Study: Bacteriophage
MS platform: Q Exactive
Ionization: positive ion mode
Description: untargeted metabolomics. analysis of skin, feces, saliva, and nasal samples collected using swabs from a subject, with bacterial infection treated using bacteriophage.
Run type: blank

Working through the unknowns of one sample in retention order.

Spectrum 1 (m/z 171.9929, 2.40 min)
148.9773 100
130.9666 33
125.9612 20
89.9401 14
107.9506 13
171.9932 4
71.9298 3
Likely inorganic or metal-containing ion.

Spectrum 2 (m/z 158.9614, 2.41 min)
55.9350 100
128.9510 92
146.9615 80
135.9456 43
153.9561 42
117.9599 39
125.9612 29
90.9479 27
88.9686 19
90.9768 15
Likely inorganic or metal-containing ion.

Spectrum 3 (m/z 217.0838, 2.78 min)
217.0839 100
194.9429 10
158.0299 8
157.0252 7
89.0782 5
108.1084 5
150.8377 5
Composition C11H14NaO3+; not identified further. Another ion of the same compound would help confirm this.

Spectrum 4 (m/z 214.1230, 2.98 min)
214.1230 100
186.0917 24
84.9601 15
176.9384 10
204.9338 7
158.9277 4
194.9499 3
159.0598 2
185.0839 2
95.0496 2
Best ion formula, uncertain: C14H16NO+. This spectrum alone may not be enough to confirm it.

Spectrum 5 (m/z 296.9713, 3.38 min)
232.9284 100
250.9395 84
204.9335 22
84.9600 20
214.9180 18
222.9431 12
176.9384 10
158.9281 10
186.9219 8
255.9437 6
Likely inorganic or metal-containing ion.

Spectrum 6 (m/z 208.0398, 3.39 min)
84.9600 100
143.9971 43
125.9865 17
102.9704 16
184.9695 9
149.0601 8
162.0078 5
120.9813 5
Reads as calcium adduct ion (CaC7H10N3O2+).

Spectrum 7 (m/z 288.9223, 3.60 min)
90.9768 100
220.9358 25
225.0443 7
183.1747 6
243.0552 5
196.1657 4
Likely inorganic or metal-containing ion.

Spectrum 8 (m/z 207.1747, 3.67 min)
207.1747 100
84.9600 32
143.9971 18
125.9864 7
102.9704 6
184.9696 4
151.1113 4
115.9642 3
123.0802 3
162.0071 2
Best ion formula, uncertain: C14H23O+. This spectrum alone may not be enough to confirm it.

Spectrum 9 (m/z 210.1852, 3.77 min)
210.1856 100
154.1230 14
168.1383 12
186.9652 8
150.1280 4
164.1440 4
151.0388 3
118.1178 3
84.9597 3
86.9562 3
Best ion formula, uncertain: C13H24NO+. This scan alone may not settle the call.
Peak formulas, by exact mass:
m/z 210.1856 C13H24NO+ precursor
m/z 168.1383 C10H18NO+ (loss of C3H6)
m/z 164.1440 C11H18N+ (loss of C2H6O)
m/z 154.1230 C9H16NO+ (loss of C4H8)
m/z 150.1280 C10H16N+ (loss of C3H8O)

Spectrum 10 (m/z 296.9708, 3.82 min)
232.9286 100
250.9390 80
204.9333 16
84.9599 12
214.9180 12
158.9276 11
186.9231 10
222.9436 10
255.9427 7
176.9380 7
Likely inorganic or metal-containing ion.

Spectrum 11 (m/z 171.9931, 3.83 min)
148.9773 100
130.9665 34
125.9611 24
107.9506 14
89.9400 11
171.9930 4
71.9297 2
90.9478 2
Likely inorganic or metal-containing ion.

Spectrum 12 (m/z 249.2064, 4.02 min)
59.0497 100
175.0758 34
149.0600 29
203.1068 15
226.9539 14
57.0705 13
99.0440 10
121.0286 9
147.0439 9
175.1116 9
Ion C13H29O4+, likely [M+H]+ of C13H28O4; structure open.
Peak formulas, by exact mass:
m/z 99.0440 C5H7O2+
m/z 59.0497 C3H7O+
m/z 57.0705 C4H9+
Structure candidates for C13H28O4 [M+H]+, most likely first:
0.13 Tripropylene glycol butyl ether, CCCCOC(CC)OC(C)COC(O)CC
0.04 1-[1-(1-butoxypropan-2-yloxy)propan-2-yloxy]propan-1-ol, CCCCOCC(C)OCC(C)OC(O)CC
0.03 Tri(propylene glycol) butyl ether, CCCCOCC(C)OCC(C)OCC(C)O
0.80 none of these

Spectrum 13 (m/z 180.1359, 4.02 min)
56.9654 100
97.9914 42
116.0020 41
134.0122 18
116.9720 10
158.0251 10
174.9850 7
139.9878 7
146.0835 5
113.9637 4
Composition C9H19NNaO+; not identified further. Another ion of the same compound would help confirm this. Some main peaks are unassigned, so the spectrum may be mixed.

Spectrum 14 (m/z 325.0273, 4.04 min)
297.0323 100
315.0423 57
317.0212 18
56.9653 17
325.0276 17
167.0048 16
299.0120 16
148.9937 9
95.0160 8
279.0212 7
Reads as calcium adduct ion (CaC9H17O8S+).

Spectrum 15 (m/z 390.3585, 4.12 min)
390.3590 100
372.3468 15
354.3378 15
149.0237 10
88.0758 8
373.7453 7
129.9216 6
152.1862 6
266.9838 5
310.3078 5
Best ion formula, uncertain: C22H48NO4+.
